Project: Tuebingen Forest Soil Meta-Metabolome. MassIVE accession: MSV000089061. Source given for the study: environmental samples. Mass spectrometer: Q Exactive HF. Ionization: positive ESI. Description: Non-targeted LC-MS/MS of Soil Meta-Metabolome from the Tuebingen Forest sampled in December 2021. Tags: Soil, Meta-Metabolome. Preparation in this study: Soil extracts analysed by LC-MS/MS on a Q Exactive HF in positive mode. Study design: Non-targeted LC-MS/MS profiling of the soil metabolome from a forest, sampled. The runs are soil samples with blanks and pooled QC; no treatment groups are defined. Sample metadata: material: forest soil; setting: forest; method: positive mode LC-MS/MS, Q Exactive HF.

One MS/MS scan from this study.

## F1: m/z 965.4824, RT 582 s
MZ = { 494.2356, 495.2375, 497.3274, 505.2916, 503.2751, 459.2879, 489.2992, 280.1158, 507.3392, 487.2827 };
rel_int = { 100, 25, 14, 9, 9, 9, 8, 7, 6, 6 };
Likely formula C23H37NO9 ([2M+Na]+, ion C46H74N2NaO18+). Another ion of the same compound would help confirm this. Estimated probability 0.77.
Fragment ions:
  280.1158 C12H19NNaO5+
  459.2879 C29H40NaO3+
  489.2992 C30H42NaO4+
  497.3274 C31H45O5+
  507.3392 C35H43N2O+
